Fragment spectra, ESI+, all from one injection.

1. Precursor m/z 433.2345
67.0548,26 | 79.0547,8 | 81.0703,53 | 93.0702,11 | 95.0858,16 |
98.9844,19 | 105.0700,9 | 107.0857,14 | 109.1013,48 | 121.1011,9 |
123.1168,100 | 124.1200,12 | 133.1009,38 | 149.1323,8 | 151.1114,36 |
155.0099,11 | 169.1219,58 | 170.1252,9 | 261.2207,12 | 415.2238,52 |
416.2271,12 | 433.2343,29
By mass alone: 169.1219 C10H17O2+, 151.1114 C10H15O+, 133.1009 C10H13+, 123.1168 C9H15+, 109.1013 C8H13+. No confident formula. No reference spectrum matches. RT 51.2 min.

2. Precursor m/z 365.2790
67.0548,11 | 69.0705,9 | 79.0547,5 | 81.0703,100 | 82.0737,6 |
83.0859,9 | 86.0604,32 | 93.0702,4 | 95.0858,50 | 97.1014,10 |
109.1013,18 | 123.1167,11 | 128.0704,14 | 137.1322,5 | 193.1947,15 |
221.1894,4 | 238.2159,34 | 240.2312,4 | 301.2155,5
By mass alone: 128.0704 C6H10NO2+, 123.1167 C9H15+, 109.1013 C8H13+, 97.1014 C7H13+, 95.0858 C7H11+. No confident formula. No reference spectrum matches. RT 51.2 min.

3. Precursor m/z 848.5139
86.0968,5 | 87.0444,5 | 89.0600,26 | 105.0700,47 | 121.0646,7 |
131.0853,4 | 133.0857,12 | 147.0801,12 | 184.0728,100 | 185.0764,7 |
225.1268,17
By mass alone: 133.0857 C6H13O3+, 121.0646 C8H9O+, 105.0700 C8H9+, 89.0600 C4H9O2+, 86.0968 C5H12N+. Commonly read as 89.0600 (polyethylene glycol unit), though other structures fit. No confident formula. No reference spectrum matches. RT 51.2 min.

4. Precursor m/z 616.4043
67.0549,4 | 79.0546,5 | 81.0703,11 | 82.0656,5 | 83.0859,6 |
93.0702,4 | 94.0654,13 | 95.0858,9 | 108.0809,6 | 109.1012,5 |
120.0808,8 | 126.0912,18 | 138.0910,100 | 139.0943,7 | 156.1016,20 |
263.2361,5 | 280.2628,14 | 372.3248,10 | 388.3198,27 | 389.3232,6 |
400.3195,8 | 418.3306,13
By mass alone: 156.1016 C8H14NO2+, 138.0910 C8H12NO+, 126.0912 C7H12NO+, 95.0858 C7H11+, 94.0654 C6H8N+. No confident formula. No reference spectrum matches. RT 51.2 min.

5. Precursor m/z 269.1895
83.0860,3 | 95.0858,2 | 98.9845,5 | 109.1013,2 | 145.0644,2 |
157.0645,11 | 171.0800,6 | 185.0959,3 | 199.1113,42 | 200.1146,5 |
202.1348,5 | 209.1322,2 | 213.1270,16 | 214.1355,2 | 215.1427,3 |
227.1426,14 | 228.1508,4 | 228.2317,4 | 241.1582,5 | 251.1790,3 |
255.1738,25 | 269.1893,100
By mass alone: 109.1013 C8H13+, 95.0858 C7H11+. No confident formula. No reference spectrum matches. RT 51.2 min.

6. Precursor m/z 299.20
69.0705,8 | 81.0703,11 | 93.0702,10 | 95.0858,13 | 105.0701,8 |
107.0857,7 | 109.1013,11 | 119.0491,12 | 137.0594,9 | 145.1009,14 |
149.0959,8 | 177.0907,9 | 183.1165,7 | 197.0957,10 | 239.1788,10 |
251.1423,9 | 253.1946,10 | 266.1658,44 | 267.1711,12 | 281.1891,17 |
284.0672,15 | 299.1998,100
By mass alone: 145.1009 C11H13+, 137.0594 C8H9O2+, 109.1013 C8H13+, 95.0858 C7H11+, 93.0702 C7H9+. No confident formula. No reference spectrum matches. RT 51.3 min.

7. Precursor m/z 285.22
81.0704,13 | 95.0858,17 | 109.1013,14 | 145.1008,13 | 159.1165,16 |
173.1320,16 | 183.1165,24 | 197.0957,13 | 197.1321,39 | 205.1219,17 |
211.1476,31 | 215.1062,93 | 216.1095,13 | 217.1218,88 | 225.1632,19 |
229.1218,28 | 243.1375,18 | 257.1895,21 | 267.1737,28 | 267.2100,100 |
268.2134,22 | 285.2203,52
By mass alone: 173.1320 C13H17+, 159.1165 C12H15+, 145.1008 C11H13+, 109.1013 C8H13+, 95.0858 C7H11+. No confident formula. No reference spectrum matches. RT 51.3 min.

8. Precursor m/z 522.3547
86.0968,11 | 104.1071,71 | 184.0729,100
By mass alone: 104.1071 C5H14NO+. Commonly read as 104.1071 (choline), though other structures fit. No confident formula. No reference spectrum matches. RT 51.3 min.

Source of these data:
Species: Aspergillus wentii
MS platform: Q Exactive
Study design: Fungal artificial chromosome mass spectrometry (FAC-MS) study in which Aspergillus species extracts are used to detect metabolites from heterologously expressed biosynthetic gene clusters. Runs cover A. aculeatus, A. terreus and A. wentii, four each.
Title: FAC-MS A terreus
Tags: FAC-MS
